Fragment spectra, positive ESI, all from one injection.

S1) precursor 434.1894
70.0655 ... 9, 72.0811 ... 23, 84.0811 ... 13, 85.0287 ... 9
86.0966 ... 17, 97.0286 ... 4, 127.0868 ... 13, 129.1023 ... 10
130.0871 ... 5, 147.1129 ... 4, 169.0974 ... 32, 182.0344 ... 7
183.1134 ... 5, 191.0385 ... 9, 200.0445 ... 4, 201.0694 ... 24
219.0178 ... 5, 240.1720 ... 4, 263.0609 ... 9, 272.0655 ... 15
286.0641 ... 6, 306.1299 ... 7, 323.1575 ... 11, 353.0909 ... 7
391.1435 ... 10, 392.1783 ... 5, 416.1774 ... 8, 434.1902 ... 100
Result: Likely formula C17H31N5O4S2 ([M+H]+, ion C17H32N5O4S2+). A better scan would help confirm this. Retention 23 s.
Annotated peaks: m/z 434.1902 precursor; m/z 416.1774 C17H30N5O3S2+ loss of H2O; m/z 392.1783 C15H30N5O3S2+ loss of C2H2O; m/z 323.1575 C12H27N4O2S2+ loss of C5H5NO2; m/z 306.1299 C12H24N3O2S2+ loss of C5H8N2O2; m/z 286.0641 C6H16N5O4S2+ loss of C11H16; m/z 272.0655 C11H16N2O2S2+•; m/z 219.0178 C5H7N4O4S+; m/z 183.1134 C9H15N2O2+; m/z 169.0974 C8H13N2O2+; m/z 147.1129 C6H15N2O2+; m/z 130.0871 C6H12NO2+; m/z 129.1023 C6H13N2O+; m/z 127.0868 C6H11N2O+; m/z 97.0286 C5H5O2+; m/z 86.0966 C5H12N+; m/z 85.0287 C4H5O2+; m/z 84.0811 C5H10N+; m/z 72.0811 C4H10N+; m/z 70.0655 C4H8N+

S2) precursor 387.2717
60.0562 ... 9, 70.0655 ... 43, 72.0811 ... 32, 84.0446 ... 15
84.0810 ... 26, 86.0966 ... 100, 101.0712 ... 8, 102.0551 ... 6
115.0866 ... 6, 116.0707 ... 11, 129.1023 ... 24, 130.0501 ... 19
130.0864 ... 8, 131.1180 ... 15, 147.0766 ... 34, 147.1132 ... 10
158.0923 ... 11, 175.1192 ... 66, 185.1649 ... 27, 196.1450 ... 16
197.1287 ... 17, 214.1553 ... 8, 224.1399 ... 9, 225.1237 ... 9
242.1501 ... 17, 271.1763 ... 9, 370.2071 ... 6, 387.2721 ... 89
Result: Tentatively isoleucylvalylarginine, CCC(C)C(N)C(=O)NC(C(=O)NC(CCCN=C(N)N)C(=O)O)C(C)C or a related isomer (C17H34N6O4, [M+H]+). Retention 22 s.
Annotated peaks: m/z 387.2721 precursor; m/z 271.1763 C12H23N4O3+ loss of C5H12N2O; m/z 242.1501 C11H20N3O3+ loss of C6H15N3O; m/z 225.1237 C11H17N2O3+ loss of C6H18N4O; m/z 224.1399 C11H18N3O2+ loss of C6H17N3O2; m/z 214.1553 C10H20N3O2+ loss of C7H15N3O2; m/z 197.1287 C10H17N2O2+ loss of C7H18N4O2; m/z 196.1450 C10H18N3O+ loss of C7H17N3O3; m/z 185.1649 C10H21N2O+; m/z 175.1192 C6H15N4O2+; m/z 158.0923 C6H12N3O2+; m/z 147.1132 C6H15N2O2+; m/z 147.0766 C5H11N2O3+; m/z 131.1180 C6H15N2O+; m/z 130.0864 C6H12NO2+; m/z 130.0501 C5H8NO3+; m/z 129.1023 C6H13N2O+; m/z 116.0707 C5H10NO2+; m/z 115.0866 C5H11N2O+; m/z 102.0551 C4H8NO2+; m/z 101.0712 C4H9N2O+; m/z 86.0966 C5H12N+; m/z 84.0810 C5H10N+; m/z 84.0446 C4H6NO+; m/z 72.0811 C4H10N+; m/z 70.0655 C4H8N+
Structure candidates for C17H34N6O4 [M+H]+, most likely first: 0.19 isoleucylvalylarginine, CCC(C)C(N)C(=O)NC(C(=O)NC(CCCN=C(N)N)C(=O)O)C(C)C; 0.08 leucylvalylarginine, CC(C)CC(N)C(=O)NC(C(=O)NC(CCCNC(=N)N)C(=O)O)C(C)C; 0.05 valylleucylarginine, CC(C)CC(NC(=O)C(N)C(C)C)C(=O)NC(CCCN=C(N)N)C(=O)O; 0.05 VIR, CCC(C)C(NC(=O)C(N)C(C)C)C(=O)NC(CCCN=C(N)N)C(=O)O; 0.63 not listed

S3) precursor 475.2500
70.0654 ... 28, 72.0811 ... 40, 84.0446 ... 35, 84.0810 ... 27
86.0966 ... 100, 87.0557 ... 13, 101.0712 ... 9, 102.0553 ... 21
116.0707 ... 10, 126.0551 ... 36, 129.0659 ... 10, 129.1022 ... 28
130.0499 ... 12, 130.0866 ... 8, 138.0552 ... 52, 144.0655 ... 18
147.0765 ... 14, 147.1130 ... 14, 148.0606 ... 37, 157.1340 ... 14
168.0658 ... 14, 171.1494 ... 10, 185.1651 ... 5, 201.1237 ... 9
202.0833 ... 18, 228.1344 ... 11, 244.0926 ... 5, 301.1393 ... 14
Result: Likely formula C19H34N6O8 ([M+H]+, ion C19H35N6O8+). A better scan would help confirm this. Retention 26 s.
Annotated peaks: m/z 301.1393 C13H21N2O6+ loss of C6H14N4O2; m/z 244.0926 C9H14N3O5+; m/z 228.1344 C10H18N3O3+; m/z 202.0833 C7H12N3O4+; m/z 201.1237 C9H17N2O3+; m/z 185.1651 C10H21N2O+; m/z 171.1494 C9H19N2O+; m/z 168.0658 C8H10NO3+; m/z 157.1340 C8H17N2O+; m/z 148.0606 C5H10NO4+; m/z 147.1130 C6H15N2O2+; m/z 147.0765 C5H11N2O3+; m/z 144.0655 C6H10NO3+; m/z 138.0552 C7H8NO2+; m/z 130.0866 C6H12NO2+; m/z 130.0499 C5H8NO3+; m/z 129.1022 C6H13N2O+; m/z 129.0659 C5H9N2O2+; m/z 126.0551 C6H8NO2+; m/z 116.0707 C5H10NO2+; m/z 102.0553 C4H8NO2+; m/z 101.0712 C4H9N2O+; m/z 87.0557 C3H7N2O+; m/z 86.0966 C5H12N+; m/z 84.0810 C5H10N+; m/z 84.0446 C4H6NO+; m/z 72.0811 C4H10N+; m/z 70.0654 C4H8N+

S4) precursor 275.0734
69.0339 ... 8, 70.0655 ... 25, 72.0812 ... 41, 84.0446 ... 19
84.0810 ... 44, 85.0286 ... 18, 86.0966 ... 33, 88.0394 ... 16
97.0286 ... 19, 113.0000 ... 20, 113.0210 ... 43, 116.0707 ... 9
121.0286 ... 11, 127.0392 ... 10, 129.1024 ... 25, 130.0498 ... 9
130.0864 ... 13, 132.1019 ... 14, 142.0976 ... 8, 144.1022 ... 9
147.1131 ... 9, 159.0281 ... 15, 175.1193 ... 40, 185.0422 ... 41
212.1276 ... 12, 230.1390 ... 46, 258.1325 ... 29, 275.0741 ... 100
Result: Tentative composition C10H12N4NaO4+. A better scan would help confirm this. Retention 20 s.
Annotated peaks: m/z 275.0741 precursor; m/z 159.0281 C5H4N4NaO+ loss of C5H8O3; m/z 130.0498 C5H8NO3+ loss of C5H4N3NaO; m/z 127.0392 C6H7O3+ loss of C4H5N4NaO; m/z 121.0286 C7H5O2+ loss of C3H7N4NaO2; m/z 116.0707 C5H10NO2+ loss of C5H2N3NaO2; m/z 113.0210 C3H6NaO3+ loss of C7H6N4O; m/z 97.0286 C5H5O2+ loss of C5H7N4NaO2; m/z 88.0394 C3H6NO2+ loss of C7H6N3NaO2; m/z 85.0286 C4H5O2+ loss of C6H7N4NaO2; m/z 84.0810 C5H10N+ loss of C5H2N3NaO4; m/z 84.0446 C4H6NO+ loss of C6H6N3NaO3; m/z 72.0812 C4H10N+; m/z 70.0655 C4H8N+; m/z 69.0339 C4H5O+
Structure candidates for C10H12N4O4 [M+Na]+, most likely first: 0.47 Deoxyinosine, O=c1[nH]cnc2c1ncn2C1CC(O)C(CO)O1; 0.53 not listed

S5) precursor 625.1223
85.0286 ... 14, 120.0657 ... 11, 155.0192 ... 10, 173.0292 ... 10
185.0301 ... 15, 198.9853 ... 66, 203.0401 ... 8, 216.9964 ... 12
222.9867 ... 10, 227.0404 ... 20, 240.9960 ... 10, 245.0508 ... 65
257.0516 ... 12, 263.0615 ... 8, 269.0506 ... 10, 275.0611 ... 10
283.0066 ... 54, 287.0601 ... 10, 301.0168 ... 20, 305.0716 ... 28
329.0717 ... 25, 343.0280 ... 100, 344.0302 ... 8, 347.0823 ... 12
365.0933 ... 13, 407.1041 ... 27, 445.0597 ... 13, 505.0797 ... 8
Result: Mass differences fit C6H12O6 to 445.0597, C12H20O10 to 301.0168. Small ions: 120.0657 C4H10NO3+, 85.0286 C4H5O2+. Formula candidates: C21H30NaO20+ (97% of fragment height). Retention 18 s.

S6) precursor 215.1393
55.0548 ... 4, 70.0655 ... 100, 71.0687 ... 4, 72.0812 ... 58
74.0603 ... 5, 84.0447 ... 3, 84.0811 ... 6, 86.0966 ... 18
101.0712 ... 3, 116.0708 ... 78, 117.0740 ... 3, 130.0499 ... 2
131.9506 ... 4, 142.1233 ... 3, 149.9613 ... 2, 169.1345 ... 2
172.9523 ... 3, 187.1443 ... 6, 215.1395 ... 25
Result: [M+H]+ of C10H18N2O3; probably Valylproline, CC(C)C(N)C(=O)N1CCCC1C(=O)O or a near isomer. Retention 22 s.
Annotated peaks: m/z 215.1395 precursor; m/z 187.1443 C9H19N2O2+ loss of CO; m/z 116.0708 C5H10NO2+ loss of C5H9NO; m/z 86.0966 C5H12N+ loss of C5H7NO3; m/z 84.0811 C5H10N+ loss of C5H9NO3; m/z 74.0603 C3H8NO+ loss of C7H11NO2; m/z 72.0812 C4H10N+ loss of C6H9NO3; m/z 70.0655 C4H8N+ loss of C6H11NO3
Structure candidates for C10H18N2O3 [M+H]+, most likely first: 0.73 Valylproline, CC(C)C(N)C(=O)N1CCCC1C(=O)O; 0.27 not listed

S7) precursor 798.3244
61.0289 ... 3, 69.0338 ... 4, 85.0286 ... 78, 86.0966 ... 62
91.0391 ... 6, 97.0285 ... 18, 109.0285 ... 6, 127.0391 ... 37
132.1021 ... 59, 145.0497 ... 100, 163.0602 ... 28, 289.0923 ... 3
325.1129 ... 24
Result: Tentative composition C30H56NO23+. Retention 21 s.
Annotated peaks: m/z 325.1129 C12H21O10+; m/z 163.0602 C6H11O5+; m/z 145.0497 C6H9O4+; m/z 132.1021 C6H14NO2+; m/z 127.0391 C6H7O3+; m/z 109.0285 C6H5O2+; m/z 97.0285 C5H5O2+; m/z 91.0391 C3H7O3+; m/z 86.0966 C5H12N+; m/z 85.0286 C4H5O2+

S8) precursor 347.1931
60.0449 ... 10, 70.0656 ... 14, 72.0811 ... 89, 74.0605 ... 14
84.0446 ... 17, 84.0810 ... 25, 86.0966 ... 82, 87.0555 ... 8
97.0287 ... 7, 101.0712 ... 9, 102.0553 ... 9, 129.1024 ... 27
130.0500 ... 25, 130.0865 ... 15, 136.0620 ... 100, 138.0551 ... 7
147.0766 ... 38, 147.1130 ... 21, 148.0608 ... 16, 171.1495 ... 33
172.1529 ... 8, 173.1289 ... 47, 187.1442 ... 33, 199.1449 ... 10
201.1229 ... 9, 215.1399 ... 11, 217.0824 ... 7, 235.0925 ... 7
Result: Ion formula C14H27N4O6+; adduct and structure open. Retention 23 s.
Annotated peaks: m/z 235.0925 C8H15N2O6+ loss of C6H12N2; m/z 217.0824 C8H13N2O5+ loss of C6H14N2O; m/z 215.1399 C10H19N2O3+ loss of C4H8N2O3; m/z 201.1229 C9H17N2O3+ loss of C5H10N2O3; m/z 199.1449 C10H19N2O2+ loss of C4H8N2O4; m/z 187.1442 C9H19N2O2+ loss of C5H8N2O4; m/z 173.1289 C8H17N2O2+ loss of C6H10N2O4; m/z 171.1495 C9H19N2O+ loss of C5H8N2O5; m/z 148.0608 C5H10NO4+ loss of C9H17N3O2; m/z 147.1130 C6H15N2O2+; m/z 147.0766 C5H11N2O3+; m/z 138.0551 C7H8NO2+; m/z 130.0865 C6H12NO2+; m/z 130.0500 C5H8NO3+; m/z 129.1024 C6H13N2O+; m/z 102.0553 C4H8NO2+; m/z 101.0712 C4H9N2O+; m/z 97.0287 C5H5O2+; m/z 87.0555 C3H7N2O+; m/z 86.0966 C5H12N+; m/z 84.0810 C5H10N+; m/z 84.0446 C4H6NO+; m/z 74.0605 C3H8NO+; m/z 72.0811 C4H10N+; m/z 70.0656 C4H8N+; m/z 60.0449 C2H6NO+

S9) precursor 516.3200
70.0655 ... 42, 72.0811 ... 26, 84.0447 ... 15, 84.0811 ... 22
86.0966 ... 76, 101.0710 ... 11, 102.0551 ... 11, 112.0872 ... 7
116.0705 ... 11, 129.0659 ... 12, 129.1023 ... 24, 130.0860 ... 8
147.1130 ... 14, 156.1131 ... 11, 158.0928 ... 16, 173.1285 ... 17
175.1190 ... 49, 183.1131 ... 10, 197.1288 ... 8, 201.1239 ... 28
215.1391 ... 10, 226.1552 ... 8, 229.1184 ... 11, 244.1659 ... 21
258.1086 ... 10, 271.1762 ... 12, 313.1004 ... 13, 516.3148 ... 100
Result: Small ions: 156.1131 C7H14N3O+, 147.1130 C6H15N2O2+, 129.0659 C5H9N2O2+, 116.0705 C5H10NO2+, 102.0551 C4H8NO2+, 101.0710 C4H9N2O+, 86.0966 C5H12N+, 84.0811 C5H10N+, 84.0447 C4H6NO+, 72.0811 C4H10N+, 70.0655 C4H8N+. Possible markers: 86.0966 (leucine or isoleucine immonium), 84.0811 (lysine or pipecolate immonium), 84.0447 (glutamate or glutamine fragment). Retention 25 s.

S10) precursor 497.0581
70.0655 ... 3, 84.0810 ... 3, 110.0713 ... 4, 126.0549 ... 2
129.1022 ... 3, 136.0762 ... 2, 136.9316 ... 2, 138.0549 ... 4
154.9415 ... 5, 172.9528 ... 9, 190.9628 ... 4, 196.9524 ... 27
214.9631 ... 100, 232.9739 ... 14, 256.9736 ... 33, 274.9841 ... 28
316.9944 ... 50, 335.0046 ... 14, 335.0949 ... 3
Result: Likely inorganic or metal-containing ion. Retention 20 s.

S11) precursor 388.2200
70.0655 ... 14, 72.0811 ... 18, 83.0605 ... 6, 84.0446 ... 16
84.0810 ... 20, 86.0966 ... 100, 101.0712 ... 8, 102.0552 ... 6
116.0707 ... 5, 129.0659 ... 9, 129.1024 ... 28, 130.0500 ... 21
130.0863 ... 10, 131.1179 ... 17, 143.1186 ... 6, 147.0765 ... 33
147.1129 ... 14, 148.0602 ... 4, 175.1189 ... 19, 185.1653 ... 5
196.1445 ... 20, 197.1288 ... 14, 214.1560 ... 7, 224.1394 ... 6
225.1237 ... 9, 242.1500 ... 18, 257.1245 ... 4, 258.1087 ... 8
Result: Tentatively Leu-Gln-Gln, CC(C)CC(N)C(=O)NC(CCC(N)=O)C(=O)NC(CCC(N)=O)C(=O)O or a related isomer (C16H29N5O6, [M+H]+). Retention 23 s.
Annotated peaks: m/z 258.1087 C10H16N3O5+ loss of C6H14N2O; m/z 257.1245 C10H17N4O4+ loss of C6H13NO2; m/z 242.1500 C11H20N3O3+ loss of C5H10N2O3; m/z 225.1237 C11H17N2O3+ loss of C5H13N3O3; m/z 224.1394 C11H18N3O2+ loss of C5H12N2O4; m/z 214.1560 C10H20N3O2+ loss of C6H10N2O4; m/z 197.1288 C10H17N2O2+ loss of C6H13N3O4; m/z 196.1445 C10H18N3O+ loss of C6H12N2O5; m/z 185.1653 C10H21N2O+; m/z 175.1189 C6H15N4O2+; m/z 148.0602 C5H10NO4+; m/z 147.1129 C6H15N2O2+; m/z 147.0765 C5H11N2O3+; m/z 143.1186 C7H15N2O+; m/z 131.1179 C6H15N2O+; m/z 130.0863 C6H12NO2+; m/z 130.0500 C5H8NO3+; m/z 129.1024 C6H13N2O+; m/z 129.0659 C5H9N2O2+; m/z 116.0707 C5H10NO2+; m/z 102.0552 C4H8NO2+; m/z 101.0712 C4H9N2O+; m/z 86.0966 C5H12N+; m/z 84.0810 C5H10N+; m/z 84.0446 C4H6NO+; m/z 83.0605 C4H7N2+; m/z 72.0811 C4H10N+; m/z 70.0655 C4H8N+
Structure candidates for C16H29N5O6 [M+H]+, most likely first: 0.18 Leu-Gln-Gln, CC(C)CC(N)C(=O)NC(CCC(N)=O)C(=O)NC(CCC(N)=O)C(=O)O; 0.82 not listed

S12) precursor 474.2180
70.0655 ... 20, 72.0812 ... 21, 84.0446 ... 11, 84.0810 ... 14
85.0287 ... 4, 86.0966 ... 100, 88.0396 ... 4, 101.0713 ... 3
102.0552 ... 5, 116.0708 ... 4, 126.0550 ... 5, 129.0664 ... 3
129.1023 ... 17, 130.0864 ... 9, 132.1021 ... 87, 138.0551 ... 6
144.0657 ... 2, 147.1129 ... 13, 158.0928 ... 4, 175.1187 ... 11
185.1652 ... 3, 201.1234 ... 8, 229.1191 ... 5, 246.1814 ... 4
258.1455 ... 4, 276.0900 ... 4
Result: Small ions: 147.1129 C6H15N2O2+, 132.1021 C6H14NO2+, 130.0864 C6H12NO2+, 102.0552 C4H8NO2+, 86.0966 C5H12N+, 84.0810 C5H10N+, 84.0446 C4H6NO+, 72.0812 C4H10N+, 70.0655 C4H8N+. Possible markers: 86.0966 (leucine or isoleucine immonium), 70.0655 (proline immonium). Retention 21 s.

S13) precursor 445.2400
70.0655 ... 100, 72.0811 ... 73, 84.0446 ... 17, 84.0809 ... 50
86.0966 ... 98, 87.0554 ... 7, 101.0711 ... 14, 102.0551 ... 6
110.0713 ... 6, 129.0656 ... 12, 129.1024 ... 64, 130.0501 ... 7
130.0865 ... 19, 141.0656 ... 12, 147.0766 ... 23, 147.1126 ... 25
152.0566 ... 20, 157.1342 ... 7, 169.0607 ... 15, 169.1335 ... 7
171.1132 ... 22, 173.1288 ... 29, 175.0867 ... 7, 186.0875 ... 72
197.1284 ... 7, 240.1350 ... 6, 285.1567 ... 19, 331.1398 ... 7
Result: Likely formula C18H32N6O7 ([M+H]+, ion C18H33N6O7+). A better scan would help confirm this. Retention 26 s.
Annotated peaks: m/z 331.1398 C16H19N4O4+ loss of C2H14N2O3; m/z 285.1567 C12H21N4O4+ loss of C6H12N2O3; m/z 240.1350 C11H18N3O3+; m/z 197.1284 C10H17N2O2+; m/z 186.0875 C7H12N3O3+; m/z 175.0867 C10H11N2O+; m/z 173.1288 C8H17N2O2+; m/z 171.1132 C8H15N2O2+; m/z 169.1335 C9H17N2O+; m/z 169.0607 C7H9N2O3+; m/z 157.1342 C8H17N2O+; m/z 152.0566 C5H6N5O+; m/z 147.1126 C6H15N2O2+; m/z 147.0766 C5H11N2O3+; m/z 141.0656 C6H9N2O2+; m/z 130.0865 C6H12NO2+; m/z 130.0501 C5H8NO3+; m/z 129.1024 C6H13N2O+; m/z 129.0656 C5H9N2O2+; m/z 110.0713 C5H8N3+; m/z 102.0551 C4H8NO2+; m/z 101.0711 C4H9N2O+; m/z 87.0554 C3H7N2O+; m/z 86.0966 C5H12N+; m/z 84.0809 C5H10N+; m/z 84.0446 C4H6NO+; m/z 72.0811 C4H10N+; m/z 70.0655 C4H8N+
Structure candidates for C18H32N6O7 [M+H]+, most likely first: 0.12 CC(N)C(=O)NC(CC(N)=O)C(=O)NC(C(=O)NC(C)C(=O)NC(C)C(=O)O)C(C)C (in silico); 0.88 not listed

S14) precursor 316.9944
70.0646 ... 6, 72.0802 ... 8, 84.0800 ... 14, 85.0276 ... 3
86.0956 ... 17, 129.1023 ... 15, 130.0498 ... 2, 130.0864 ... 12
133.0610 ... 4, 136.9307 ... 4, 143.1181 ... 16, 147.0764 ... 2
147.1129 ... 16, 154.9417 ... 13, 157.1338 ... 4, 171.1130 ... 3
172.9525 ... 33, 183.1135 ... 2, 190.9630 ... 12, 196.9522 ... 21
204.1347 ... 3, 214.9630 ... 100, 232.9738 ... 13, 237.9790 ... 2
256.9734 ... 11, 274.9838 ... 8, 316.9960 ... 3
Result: Mass differences fit C2H4O2 to 256.9734, C6H10O5 to 154.9417. Small ions: 72.0802 C4H10N+, 70.0646 C4H8N+. Retention 19 s.

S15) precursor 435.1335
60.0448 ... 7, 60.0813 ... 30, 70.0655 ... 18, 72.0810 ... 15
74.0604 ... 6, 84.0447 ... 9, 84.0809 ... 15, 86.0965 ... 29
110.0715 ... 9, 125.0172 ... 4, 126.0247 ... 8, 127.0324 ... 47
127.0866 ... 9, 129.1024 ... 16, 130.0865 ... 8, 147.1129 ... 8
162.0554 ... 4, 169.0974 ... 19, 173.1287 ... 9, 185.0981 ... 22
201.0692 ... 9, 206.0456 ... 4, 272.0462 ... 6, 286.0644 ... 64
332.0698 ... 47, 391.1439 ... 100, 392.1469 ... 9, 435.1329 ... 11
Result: Mass differences fit CO2 to 391.1439. Small ions: 147.1129 C6H15N2O2+, 130.0865 C6H12NO2+, 129.1024 C6H13N2O+, 86.0965 C5H12N+, 84.0809 C5H10N+, 84.0447 C4H6NO+, 74.0604 C3H8NO+, 72.0810 C4H10N+, 70.0655 C4H8N+, 60.0813 C3H10N+, 60.0448 C2H6NO+. Possible markers: 86.0965 (leucine or isoleucine immonium), 84.0809 (lysine or pipecolate immonium), 70.0655 (proline immonium). Formula candidates: C19H23N4O6S+ (97% of fragment height). Retention 27 s.

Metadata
Sample origin: Mus musculus
Mass spectrometer: Q Exactive
Study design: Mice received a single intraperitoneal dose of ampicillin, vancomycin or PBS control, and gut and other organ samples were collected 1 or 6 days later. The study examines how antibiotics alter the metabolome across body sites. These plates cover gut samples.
Extract: methanol-water (1:1)
Material: stomach
Method: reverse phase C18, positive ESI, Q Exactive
Project: ABX 3D Mouse Plates 1-16
